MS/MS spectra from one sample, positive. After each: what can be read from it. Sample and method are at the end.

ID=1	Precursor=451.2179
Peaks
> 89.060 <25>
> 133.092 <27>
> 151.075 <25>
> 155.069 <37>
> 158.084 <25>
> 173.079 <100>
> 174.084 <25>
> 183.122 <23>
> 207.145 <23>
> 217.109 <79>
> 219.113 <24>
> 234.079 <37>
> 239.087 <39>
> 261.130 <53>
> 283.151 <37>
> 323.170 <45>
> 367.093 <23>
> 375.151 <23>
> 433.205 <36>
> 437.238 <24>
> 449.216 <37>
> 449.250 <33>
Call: The ion is C20H35O11+. A better scan would help confirm this. Much of the strong signal is not assigned to this ion. RT 3.6 min.

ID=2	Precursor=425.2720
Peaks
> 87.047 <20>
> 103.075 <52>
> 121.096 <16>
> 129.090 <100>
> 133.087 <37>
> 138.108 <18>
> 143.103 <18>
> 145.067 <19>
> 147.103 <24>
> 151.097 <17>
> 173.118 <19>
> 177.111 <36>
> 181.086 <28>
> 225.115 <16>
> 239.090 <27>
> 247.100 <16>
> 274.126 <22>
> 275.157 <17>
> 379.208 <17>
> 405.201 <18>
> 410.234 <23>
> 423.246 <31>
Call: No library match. No confident formula. By mass alone: 133.087 C6H13O3+. Possible markers: 133.087 (polyethylene glycol unit). RT 3.7 min.

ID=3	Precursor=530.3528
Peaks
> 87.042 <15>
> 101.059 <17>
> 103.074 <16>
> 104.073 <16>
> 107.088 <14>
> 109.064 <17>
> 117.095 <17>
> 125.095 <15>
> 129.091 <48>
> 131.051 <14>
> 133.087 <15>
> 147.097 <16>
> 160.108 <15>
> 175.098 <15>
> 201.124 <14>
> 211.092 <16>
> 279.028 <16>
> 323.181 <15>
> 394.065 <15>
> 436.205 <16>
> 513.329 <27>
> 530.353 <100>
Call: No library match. No confident formula. By mass alone: 160.108 C6H14N3O2+, 129.091 C7H13O2+. RT 3.7 min.

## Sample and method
Source: Homo sapiens
Acquired on: maXis
Run details: material: skin swab; method: C18 reverse phase, ESI positive, maXis; clinical group: psoriasis; extract: ethanol-water (1:1)
Title: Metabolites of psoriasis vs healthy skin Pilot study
